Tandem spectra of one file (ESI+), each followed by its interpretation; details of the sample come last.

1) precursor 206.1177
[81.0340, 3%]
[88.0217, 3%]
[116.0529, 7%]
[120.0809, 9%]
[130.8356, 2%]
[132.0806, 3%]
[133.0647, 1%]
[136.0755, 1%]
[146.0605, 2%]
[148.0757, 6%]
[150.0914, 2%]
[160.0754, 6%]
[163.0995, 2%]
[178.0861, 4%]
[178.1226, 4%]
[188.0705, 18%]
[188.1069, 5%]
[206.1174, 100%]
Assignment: The ion is C12H16NO2+. Confidence 0.94. tR 2.7 min.
Annotated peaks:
  81.0340 = C5H5O+ (C7H11NO lost)
  120.0809 = C8H10N+ (C4H6O2 lost)
  132.0806 = C9H10N+ (C3H6O2 lost)
  133.0647 = C9H9O+ (C3H7NO lost)
  136.0755 = C8H10NO+ (C4H6O lost)
  146.0605 = C9H8NO+ (C3H8O lost)
  148.0757 = C9H10NO+ (C3H6O lost)
  150.0914 = C9H12NO+ (C3H4O lost)
  160.0754 = C10H10NO+ (C2H6O lost)
  163.0995 = C10H13NO+•
  178.0861 = C10H12NO2+ (C2H4 lost)
  178.1226 = C11H16NO+ (CO lost)
  188.1069 = C12H14NO+ (H2O lost)
  206.1174 = precursor

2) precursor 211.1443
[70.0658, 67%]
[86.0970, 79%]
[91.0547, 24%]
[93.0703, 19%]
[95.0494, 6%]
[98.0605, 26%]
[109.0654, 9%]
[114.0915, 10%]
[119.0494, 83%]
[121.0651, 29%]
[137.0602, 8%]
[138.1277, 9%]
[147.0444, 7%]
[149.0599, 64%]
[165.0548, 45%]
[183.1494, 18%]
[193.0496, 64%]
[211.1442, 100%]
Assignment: [M+H]+ of C11H18N2O2; probably Cyclo(proline-leucine), CC(C)CC1NC(=O)C2CCCN2C1=O or a near isomer. Confidence 0.81. tR 2.7 min.
Annotated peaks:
  70.0658 = C4H8N+ (C7H11NO2 lost)
  86.0970 = C5H12N+ (C6H7NO2 lost)
  91.0547 = C7H7+ (C4H12N2O2 lost)
  93.0703 = C7H9+ (C4H10N2O2 lost)
  95.0494 = C6H7O+ (C5H12N2O lost)
  98.0605 = C5H8NO+ (C6H11NO lost)
  109.0654 = C7H9O+ (C4H10N2O lost)
  114.0915 = C6H12NO+ (C5H7NO lost)
  119.0494 = C8H7O+ (C3H12N2O lost)
  121.0651 = C8H9O+ (C3H10N2O lost)
  137.0602 = C8H9O2+ (C3H10N2 lost)
  138.1277 = C9H16N+ (C2H3NO2 lost)
  183.1494 = C10H19N2O+ (CO lost)
  211.1442 = precursor
Chance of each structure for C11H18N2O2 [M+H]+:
  Cyclo(proline-leucine), CC(C)CC1NC(=O)C2CCCN2C1=O 0.46
  not listed 0.54

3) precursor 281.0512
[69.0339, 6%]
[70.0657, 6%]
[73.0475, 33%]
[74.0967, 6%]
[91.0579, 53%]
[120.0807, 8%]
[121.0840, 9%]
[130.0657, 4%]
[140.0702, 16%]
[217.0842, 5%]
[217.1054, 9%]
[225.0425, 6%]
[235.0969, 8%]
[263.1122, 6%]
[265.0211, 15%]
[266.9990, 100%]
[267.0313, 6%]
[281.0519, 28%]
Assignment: Likely siloxane background ion. Confidence 0.95. tR 2.6 min.

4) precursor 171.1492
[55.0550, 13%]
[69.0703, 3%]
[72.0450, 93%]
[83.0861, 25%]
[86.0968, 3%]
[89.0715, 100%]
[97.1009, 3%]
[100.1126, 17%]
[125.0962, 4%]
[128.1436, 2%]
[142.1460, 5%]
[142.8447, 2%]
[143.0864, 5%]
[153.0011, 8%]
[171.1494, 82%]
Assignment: Ion C9H19N2O+, likely [M+H]+ of C9H18N2O; structure open. Confidence 0.88. tR 2.6 min.
Annotated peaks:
  55.0550 = C4H7+ (C5H12N2O lost)
  72.0450 = C3H6NO+ (C6H13N lost)
  83.0861 = C6H11+ (C3H8N2O lost)
  89.0715 = C3H9N2O+ (C6H10 lost)
  100.1126 = C6H14N+ (C3H5NO lost)
  171.1494 = precursor
Chance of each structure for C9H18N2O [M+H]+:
  3-Cyclohexyl-1,1-dimethylurea, CN(C)C(=O)NC1CCCCC1 0.27
  not listed 0.73

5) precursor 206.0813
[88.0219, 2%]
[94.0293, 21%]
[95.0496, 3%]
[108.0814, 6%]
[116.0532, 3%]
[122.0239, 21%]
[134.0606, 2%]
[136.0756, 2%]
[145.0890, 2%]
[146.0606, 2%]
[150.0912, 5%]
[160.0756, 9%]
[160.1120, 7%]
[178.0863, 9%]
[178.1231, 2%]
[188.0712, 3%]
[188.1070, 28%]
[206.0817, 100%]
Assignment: The ion is C11H12NO3+. Confidence 0.99. tR 2.5 min.
Annotated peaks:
  94.0293 = C5H4NO+ (C6H8O2 lost)
  95.0496 = C6H7O+ (C5H5NO2 lost)
  108.0814 = C7H10N+ (C4H2O3 lost)
  122.0239 = C6H4NO2+ (C5H8O lost)
  134.0606 = C8H8NO+ (C3H4O2 lost)
  136.0756 = C8H10NO+ (C3H2O2 lost)
  146.0606 = C9H8NO+ (C2H4O2 lost)
  150.0912 = C9H12NO+ (C2O2 lost)
  160.0756 = C10H10NO+ (CH2O2 lost)
  178.0863 = C10H12NO2+ (CO lost)
  188.0712 = C11H10NO2+ (H2O lost)
  206.0817 = precursor

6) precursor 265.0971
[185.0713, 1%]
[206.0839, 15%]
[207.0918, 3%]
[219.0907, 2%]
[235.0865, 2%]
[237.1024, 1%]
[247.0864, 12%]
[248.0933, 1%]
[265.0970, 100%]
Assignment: Likely Perlolyrine, OCc1ccc(-c2nccc3c2[nH]c2ccccc23)o1 (C16H12N2O2, [M+H]+). Confidence 0.73. tR 2.5 min.
Annotated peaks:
  185.0713 = C11H9N2O+ (C5H4O lost)
  206.0839 = C14H10N2+•
  207.0918 = C14H11N2+ (C2H2O2 lost)
  235.0865 = C15H11N2O+ (CH2O lost)
  237.1024 = C15H13N2O+ (CO lost)
  247.0864 = C16H11N2O+ (H2O lost)
  265.0970 = precursor
Chance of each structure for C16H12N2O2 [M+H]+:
  Perlolyrine, OCc1ccc(-c2nccc3c2[nH]c2ccccc23)o1 0.73
  not listed 0.27

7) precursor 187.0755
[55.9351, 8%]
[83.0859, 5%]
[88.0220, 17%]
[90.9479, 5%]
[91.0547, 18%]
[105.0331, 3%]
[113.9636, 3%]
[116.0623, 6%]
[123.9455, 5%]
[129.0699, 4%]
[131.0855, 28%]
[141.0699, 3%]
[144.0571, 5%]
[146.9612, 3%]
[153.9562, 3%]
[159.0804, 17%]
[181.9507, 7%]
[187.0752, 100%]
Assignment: Best ion formula, uncertain: C12H11O2+. Confidence 0.83. tR 2.6 min.
Annotated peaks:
  91.0547 = C7H7+ (C5H4O2 lost)
  105.0331 = C7H5O+ (C5H6O lost)
  116.0623 = C9H8+•
  129.0699 = C10H9+ (C2H2O2 lost)
  131.0855 = C10H11+ (C2O2 lost)
  141.0699 = C11H9+ (CH2O2 lost)
  144.0571 = C10H8O+•
  159.0804 = C11H11O+ (CO lost)
  187.0752 = precursor

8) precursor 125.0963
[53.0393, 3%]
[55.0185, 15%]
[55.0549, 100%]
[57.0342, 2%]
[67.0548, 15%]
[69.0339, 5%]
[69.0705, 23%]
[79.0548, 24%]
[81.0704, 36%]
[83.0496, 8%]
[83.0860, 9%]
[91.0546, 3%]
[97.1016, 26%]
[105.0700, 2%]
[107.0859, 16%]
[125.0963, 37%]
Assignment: Ion C8H13O+, likely [M+H]+ of C8H12O; structure open. Confidence 0.78. tR 2.7 min.
Annotated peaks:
  55.0185 = C3H3O+ (C5H10 lost)
  55.0549 = C4H7+ (C4H6O lost)
  67.0548 = C5H7+ (C3H6O lost)
  69.0339 = C4H5O+ (C4H8 lost)
  69.0705 = C5H9+ (C3H4O lost)
  79.0548 = C6H7+ (C2H6O lost)
  81.0704 = C6H9+ (C2H4O lost)
  83.0496 = C5H7O+ (C3H6 lost)
  83.0860 = C6H11+ (C2H2O lost)
  97.1016 = C7H13+ (CO lost)
  107.0859 = C8H11+ (H2O lost)
  125.0963 = precursor

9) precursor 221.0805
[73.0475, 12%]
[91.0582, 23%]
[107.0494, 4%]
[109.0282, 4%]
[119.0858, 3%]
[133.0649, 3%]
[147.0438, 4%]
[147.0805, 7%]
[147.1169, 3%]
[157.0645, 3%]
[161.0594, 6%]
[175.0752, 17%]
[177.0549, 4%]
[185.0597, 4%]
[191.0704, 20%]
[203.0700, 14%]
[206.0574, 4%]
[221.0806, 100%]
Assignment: Ion C12H13O4+, likely [M+H]+ of C12H12O4; structure open. Confidence 0.88. tR 2.5 min.
Annotated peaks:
  107.0494 = C7H7O+ (C5H6O3 lost)
  109.0282 = C6H5O2+ (C6H8O2 lost)
  119.0858 = C9H11+ (C3H2O4 lost)
  133.0649 = C9H9O+ (C3H4O3 lost)
  147.0438 = C9H7O2+ (C3H6O2 lost)
  147.0805 = C10H11O+ (C2H2O3 lost)
  157.0645 = C11H9O+ (CH2O2 + H2O lost)
  161.0594 = C10H9O2+ (C2H4O2 lost)
  175.0752 = C11H11O2+ (CH2O2 lost)
  177.0549 = C10H9O3+ (C2H4O lost)
  185.0597 = C12H9O2+ (2 H2O lost)
  191.0704 = C11H11O3+ (CH2O lost)
  203.0700 = C12H11O3+ (H2O lost)
  206.0574 = C11H10O4+•
  221.0806 = precursor

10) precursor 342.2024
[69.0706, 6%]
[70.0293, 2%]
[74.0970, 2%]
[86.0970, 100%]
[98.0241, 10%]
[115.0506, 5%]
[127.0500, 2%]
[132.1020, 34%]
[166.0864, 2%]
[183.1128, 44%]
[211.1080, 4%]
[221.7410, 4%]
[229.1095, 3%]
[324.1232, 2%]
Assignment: Ion C16H28N3O5+, likely [M+H]+ of C16H27N3O5; structure open. Confidence 0.78. tR 2.8 min.
Annotated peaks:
  69.0706 = C5H9+
  86.0970 = C5H12N+
  98.0241 = C4H4NO2+
  115.0506 = C4H7N2O2+
  132.1020 = C6H14NO2+
  183.1128 = C9H15N2O2+ (C7H13NO3 lost)
  211.1080 = C10H15N2O3+ (C6H13NO2 lost)
Chance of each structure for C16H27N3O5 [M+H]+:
  CC(C)CC(NC(=O)C(NC(=O)C1CCC(=O)N1)C(C)C)C(=O)O (in silico) 0.09
  CCC(C)C(NC(=O)C(NC(=O)C1CCC(=O)N1)C(C)C)C(=O)O (in silico) 0.04
  not listed 0.87

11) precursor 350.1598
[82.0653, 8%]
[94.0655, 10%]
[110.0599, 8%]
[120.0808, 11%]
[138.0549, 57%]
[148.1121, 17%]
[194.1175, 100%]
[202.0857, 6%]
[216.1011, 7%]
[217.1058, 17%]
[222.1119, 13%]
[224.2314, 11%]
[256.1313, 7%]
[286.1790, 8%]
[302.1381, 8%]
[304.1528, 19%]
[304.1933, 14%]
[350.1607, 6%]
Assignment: Ion C18H24NO6+, likely [M+H]+ of C18H23NO6; structure open. Confidence 0.78. tR 2.9 min.
Annotated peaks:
  82.0653 = C5H8N+
  94.0655 = C6H8N+
  110.0599 = C6H8NO+
  120.0808 = C8H10N+
  138.0549 = C7H8NO2+
  148.1121 = C10H14N+
  194.1175 = C11H16NO2+ (C7H8O4 lost)
  350.1607 = precursor

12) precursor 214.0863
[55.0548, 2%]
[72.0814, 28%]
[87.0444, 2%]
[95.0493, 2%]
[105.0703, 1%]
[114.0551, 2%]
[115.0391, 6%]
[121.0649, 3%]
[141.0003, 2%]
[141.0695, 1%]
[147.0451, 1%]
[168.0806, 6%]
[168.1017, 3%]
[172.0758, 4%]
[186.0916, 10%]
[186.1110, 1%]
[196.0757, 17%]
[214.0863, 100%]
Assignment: The ion is C13H12NO2+. Confidence 1.00. tR 2.8 min.
Annotated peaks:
  55.0548 = C4H7+ (C9H5NO2 lost)
  87.0444 = C4H7O2+ (C9H5N lost)
  95.0493 = C6H7O+ (C7H5NO lost)
  114.0551 = C5H8NO2+ (C8H4 lost)
  121.0649 = C8H9O+ (C5H3NO lost)
  147.0451 = C9H7O2+ (C4H5N lost)
  168.0806 = C12H10N+ (CH2O2 lost)
  172.0758 = C11H10NO+ (C2H2O lost)
  186.0916 = C12H12NO+ (CO lost)
  196.0757 = C13H10NO+ (H2O lost)
  214.0863 = precursor

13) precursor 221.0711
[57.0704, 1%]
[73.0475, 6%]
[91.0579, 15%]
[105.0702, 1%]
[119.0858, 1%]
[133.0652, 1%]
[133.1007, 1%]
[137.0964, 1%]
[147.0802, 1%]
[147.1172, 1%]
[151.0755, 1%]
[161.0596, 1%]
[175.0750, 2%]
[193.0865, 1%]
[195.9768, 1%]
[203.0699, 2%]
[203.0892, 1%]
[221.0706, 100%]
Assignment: By mass alone: 119.0858 C9H11+, 105.0702 C8H9+. tR 2.7 min.

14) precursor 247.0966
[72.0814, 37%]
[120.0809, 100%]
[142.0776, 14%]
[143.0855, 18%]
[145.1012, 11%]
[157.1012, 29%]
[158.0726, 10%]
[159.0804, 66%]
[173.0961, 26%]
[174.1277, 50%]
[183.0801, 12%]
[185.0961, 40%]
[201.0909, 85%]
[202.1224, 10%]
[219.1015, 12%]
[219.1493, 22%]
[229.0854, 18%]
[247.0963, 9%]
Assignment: Losses from the precursor: H2O to 229.0854, CO to 219.1015, CH2O2 to 201.0909, C2H2O3 to 173.0961. By mass alone: 173.0961 C12H13O+, 159.0804 C11H11O+, 157.1012 C12H13+, 145.1012 C11H13+, 143.0855 C11H11+, 72.0814 C4H10N+. tR 2.8 min.

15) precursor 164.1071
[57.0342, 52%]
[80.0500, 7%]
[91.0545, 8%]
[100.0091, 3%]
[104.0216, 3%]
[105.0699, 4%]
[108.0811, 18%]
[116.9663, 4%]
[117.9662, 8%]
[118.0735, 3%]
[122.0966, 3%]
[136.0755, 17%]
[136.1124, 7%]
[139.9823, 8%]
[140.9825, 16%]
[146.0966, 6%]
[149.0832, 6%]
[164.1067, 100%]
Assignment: Ion C10H14NO+, likely [M+H]+ of C10H13NO; structure open. Confidence 0.83. tR 2.9 min.
Annotated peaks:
  57.0342 = C3H5O+ (C7H9N lost)
  80.0500 = C5H6N+ (C5H8O lost)
  91.0545 = C7H7+ (C3H7NO lost)
  105.0699 = C8H9+ (C2H5NO lost)
  108.0811 = C7H10N+ (C3H4O lost)
  122.0966 = C8H12N+ (C2H2O lost)
  136.0755 = C8H10NO+ (C2H4 lost)
  136.1124 = C9H14N+ (CO lost)
  146.0966 = C10H12N+ (H2O lost)
  149.0832 = C9H11NO+•
  164.1067 = precursor
Chance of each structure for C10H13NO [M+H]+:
  5-propionyl-2,3-dihydro-1H-pyrrolizine, CCC(=O)c1ccc2n1CCC2 0.41
  not listed 0.59

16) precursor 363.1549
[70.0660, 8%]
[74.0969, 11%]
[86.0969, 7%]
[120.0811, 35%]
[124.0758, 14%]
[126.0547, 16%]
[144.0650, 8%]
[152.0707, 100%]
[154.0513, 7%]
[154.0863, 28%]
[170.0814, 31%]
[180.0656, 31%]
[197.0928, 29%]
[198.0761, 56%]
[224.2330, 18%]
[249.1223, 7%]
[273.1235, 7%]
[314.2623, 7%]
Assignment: Candidate ion formulas, none certain: C18H23N2O6+ (score 0.85, explains 70%). If right, neutral C18H22N2O6, [M+H]+. If C18H23N2O6+: fragments: 273.1235 C15H17N2O3+, 198.0761 C9H12NO4+, 197.0928 C9H13N2O3+, 180.0656 C9H10NO3+, 170.0814 C8H12NO3+, 154.0863 C8H12NO2+, 152.0707 C8H10NO2+, 144.0650 C6H10NO3+, 126.0547 C6H8NO2+, 124.0758 C7H10NO+, 120.0811 C8H10N+, 86.0969 C5H12N+, 74.0969 C4H12N+, 70.0660 C4H8N+. tR 2.8 min.

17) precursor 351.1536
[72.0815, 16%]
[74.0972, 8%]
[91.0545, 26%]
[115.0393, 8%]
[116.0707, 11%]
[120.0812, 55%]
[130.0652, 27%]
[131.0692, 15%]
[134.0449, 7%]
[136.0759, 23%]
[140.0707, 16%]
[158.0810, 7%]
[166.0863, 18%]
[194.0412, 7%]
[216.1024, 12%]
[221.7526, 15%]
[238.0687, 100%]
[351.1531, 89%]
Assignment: Best ion formula, uncertain: C15H24N2NaO6+. This ion alone may not settle the call. Confidence 0.81. tR 2.5 min.
Annotated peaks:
  72.0815 = C4H10N+
  74.0972 = C4H12N+
  91.0545 = C7H7+
  115.0393 = C5H7O3+
  116.0707 = C5H10NO2+
  120.0812 = C8H10N+
  130.0652 = C9H8N+
  134.0449 = C4H8NO4+
  136.0759 = C8H10NO+
  140.0707 = C7H10NO2+
  158.0810 = C7H12NO3+ (C8H12NNaO3 lost)
  166.0863 = C9H12NO2+ (C6H12NNaO4 lost)
  216.1024 = C13H14NO2+ (C2H10NNaO4 lost)
  238.0687 = C9H13NNaO5+ (C6H11NO lost)
  351.1531 = precursor

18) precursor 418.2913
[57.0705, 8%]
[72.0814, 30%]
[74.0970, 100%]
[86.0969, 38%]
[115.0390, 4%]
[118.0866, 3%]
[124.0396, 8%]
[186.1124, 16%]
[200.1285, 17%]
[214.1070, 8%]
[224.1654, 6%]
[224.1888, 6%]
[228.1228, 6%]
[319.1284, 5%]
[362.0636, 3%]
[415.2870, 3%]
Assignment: Ion C20H40N3O6+, likely [M+NH4]+ of C20H36N2O6; structure open. Confidence 0.75. tR 2.9 min.
Annotated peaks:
  57.0705 = C4H9+
  72.0814 = C4H10N+
  74.0970 = C4H12N+
  86.0969 = C5H12N+
  124.0396 = C6H6NO2+
  186.1124 = C9H16NO3+
  200.1285 = C10H18NO3+
  214.1070 = C10H16NO4+
  224.1654 = C13H22NO2+ (C7H18N2O4 lost)
  228.1228 = C11H18NO4+ (C9H22N2O2 lost)

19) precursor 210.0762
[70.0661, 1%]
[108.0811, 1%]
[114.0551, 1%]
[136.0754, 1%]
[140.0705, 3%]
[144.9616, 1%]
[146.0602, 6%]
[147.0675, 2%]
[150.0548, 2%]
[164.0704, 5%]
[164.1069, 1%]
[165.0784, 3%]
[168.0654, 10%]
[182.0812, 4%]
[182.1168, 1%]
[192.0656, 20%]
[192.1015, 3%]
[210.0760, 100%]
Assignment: Ion C10H12NO4+, likely [M+H]+ of C10H11NO4; structure open. Confidence 0.85. tR 2.8 min.
Annotated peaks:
  70.0661 = C4H8N+ (C6H4O4 lost)
  108.0811 = C7H10N+ (C3H2O4 lost)
  114.0551 = C5H8NO2+ (C5H4O2 lost)
  136.0754 = C8H10NO+ (C2H2O3 lost)
  140.0705 = C7H10NO2+ (C3H2O2 lost)
  146.0602 = C9H8NO+ (CH2O2 + H2O lost)
  147.0675 = C9H9NO+•
  150.0548 = C8H8NO2+ (C2H4O2 lost)
  164.0704 = C9H10NO2+ (CH2O2 lost)
  165.0784 = C9H11NO2+•
  168.0654 = C8H10NO3+ (C2H2O lost)
  182.0812 = C9H12NO3+ (CO lost)
  192.0656 = C10H10NO3+ (H2O lost)
  210.0760 = precursor

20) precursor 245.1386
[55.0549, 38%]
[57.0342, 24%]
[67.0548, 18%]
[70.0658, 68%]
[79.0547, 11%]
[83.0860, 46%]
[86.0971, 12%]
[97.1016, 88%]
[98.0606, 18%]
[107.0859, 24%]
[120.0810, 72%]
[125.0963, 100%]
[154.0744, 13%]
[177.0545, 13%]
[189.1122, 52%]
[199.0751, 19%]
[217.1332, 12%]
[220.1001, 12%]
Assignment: Losses from the precursor: C6H10O5 to 83.0860. By mass alone: 125.0963 C8H13O+, 120.0810 C8H10N+, 107.0859 C8H11+, 98.0606 C5H8NO+, 97.1016 C7H13+, 86.0971 C5H12N+, 83.0860 C6H11+, 79.0547 C6H7+, 70.0658 C4H8N+, 67.0548 C5H7+. tR 2.6 min.

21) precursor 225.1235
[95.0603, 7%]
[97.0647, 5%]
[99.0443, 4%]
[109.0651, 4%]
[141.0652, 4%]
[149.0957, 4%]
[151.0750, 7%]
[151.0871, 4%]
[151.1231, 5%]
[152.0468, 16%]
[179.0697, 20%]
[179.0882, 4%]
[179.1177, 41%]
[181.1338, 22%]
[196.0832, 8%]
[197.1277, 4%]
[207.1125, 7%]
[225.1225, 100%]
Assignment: Ion C11H17N2O3+, likely [M+H]+ of C11H16N2O3; structure open. Confidence 0.74. tR 2.5 min.
Annotated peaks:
  95.0603 = C5H7N2+ (C6H10O3 lost)
  97.0647 = C6H9O+ (C5H8N2O2 lost)
  99.0443 = C5H7O2+ (C6H10N2O lost)
  109.0651 = C7H9O+ (C4H8N2O2 lost)
  149.0957 = C10H13O+ (CH4N2O2 lost)
  151.0750 = C9H11O2+ (C2H6N2O lost)
  151.0871 = C8H11N2O+ (C3H6O2 lost)
  151.1231 = C9H15N2+ (C2H2O3 lost)
  152.0468 = C8H8O3+•
  179.0697 = C10H11O3+ (CH6N2 lost)
  179.1177 = C10H15N2O+ (CH2O2 lost)
  181.1338 = C10H17N2O+ (CO2 lost)
  207.1125 = C11H15N2O2+ (H2O lost)
  225.1225 = precursor

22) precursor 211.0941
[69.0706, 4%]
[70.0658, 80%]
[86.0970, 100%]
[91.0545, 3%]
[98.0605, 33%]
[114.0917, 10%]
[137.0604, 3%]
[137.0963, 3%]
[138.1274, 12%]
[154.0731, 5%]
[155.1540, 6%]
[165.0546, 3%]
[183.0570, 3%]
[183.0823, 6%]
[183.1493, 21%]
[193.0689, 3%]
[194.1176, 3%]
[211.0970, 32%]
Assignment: By mass alone: 70.0658 C4H8N+. tR 2.7 min.

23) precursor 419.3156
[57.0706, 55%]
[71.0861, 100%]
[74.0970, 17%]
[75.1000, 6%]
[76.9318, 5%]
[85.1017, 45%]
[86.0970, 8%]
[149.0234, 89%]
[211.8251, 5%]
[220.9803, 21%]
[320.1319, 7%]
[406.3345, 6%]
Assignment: Ion C26H43O4+, likely [M+H]+ of C26H42O4; structure open. Class: Benzene and substituted derivatives. Confidence 0.95. tR 2.9 min.
Annotated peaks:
  57.0706 = C4H9+
  71.0861 = C5H11+
  85.1017 = C6H13+
  149.0234 = C8H5O3+
Chance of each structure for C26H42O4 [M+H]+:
  Diisononyl phthalate, CC(C)CCCCCCOC(=O)c1ccccc1C(=O)OCCCCCCC(C)C 0.30
  Bis(3,5,5-trimethylhexyl) phthalate, CC(CCOC(=O)c1ccccc1C(=O)OCCC(C)CC(C)(C)C)CC(C)(C)C 0.05
  bis(2,4-dimethylheptyl) benzene-1,2-dicarboxylate, CCCC(C)CC(C)COC(=O)c1ccccc1C(=O)OCC(C)CC(C)CCC 0.03
  not listed 0.62

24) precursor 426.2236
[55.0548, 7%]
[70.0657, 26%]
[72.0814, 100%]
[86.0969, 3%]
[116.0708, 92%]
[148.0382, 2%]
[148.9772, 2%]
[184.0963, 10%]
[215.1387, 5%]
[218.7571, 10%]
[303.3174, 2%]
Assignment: Best ion formula, uncertain: C20H32N3O7+. Confidence 0.58. tR 2.9 min.
Annotated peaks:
  55.0548 = C4H7+
  70.0657 = C4H8N+
  72.0814 = C4H10N+
  116.0708 = C5H10NO2+
  184.0963 = C9H14NO3+
  215.1387 = C10H19N2O3+

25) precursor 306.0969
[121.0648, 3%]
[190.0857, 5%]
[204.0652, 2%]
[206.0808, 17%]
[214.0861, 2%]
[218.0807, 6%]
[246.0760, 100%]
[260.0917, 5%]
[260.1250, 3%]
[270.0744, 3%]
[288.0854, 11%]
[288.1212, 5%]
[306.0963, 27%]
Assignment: Ion C15H16NO6+, likely [M+H]+ of C15H15NO6; structure open. Confidence 0.76. tR 2.6 min.
Annotated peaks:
  190.0857 = C11H12NO2+ (C4H4O4 lost)
  206.0808 = C11H12NO3+ (C4H4O3 lost)
  218.0807 = C12H12NO3+ (C3H4O3 lost)
  246.0760 = C13H12NO4+ (C2H4O2 lost)
  260.0917 = C14H14NO4+ (CH2O2 lost)
  306.0963 = precursor

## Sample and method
Organisms in the study include: Botrytis cinerea, Bacillus subtilis
Instrument: Q Exactive HF
Study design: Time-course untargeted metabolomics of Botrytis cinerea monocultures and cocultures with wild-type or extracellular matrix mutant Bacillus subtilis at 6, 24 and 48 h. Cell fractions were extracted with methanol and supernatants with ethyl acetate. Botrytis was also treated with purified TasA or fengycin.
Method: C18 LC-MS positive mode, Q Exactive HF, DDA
Dataset: Botrytis-Bacillus - Interaction
Tags: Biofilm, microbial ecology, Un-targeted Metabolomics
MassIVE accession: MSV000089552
